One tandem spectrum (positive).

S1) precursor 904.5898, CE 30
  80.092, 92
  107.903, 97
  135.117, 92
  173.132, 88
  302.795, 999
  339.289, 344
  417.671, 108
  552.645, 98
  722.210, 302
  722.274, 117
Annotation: Ion formula probably C47H87NO13P+. Much of the strong signal is not assigned to this ion. tR 11.0 min.

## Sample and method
Acquired on: Thermo Q Exactive HF-X Orbitrap
Method: data-dependent MS2, positive mode
Run type: pooled QC
Sample metadata: material: Hep3B Cells; chromatography: Reversed phase; Thermo Accucore C30 (150 x 2.1mm,2.6um)
Study: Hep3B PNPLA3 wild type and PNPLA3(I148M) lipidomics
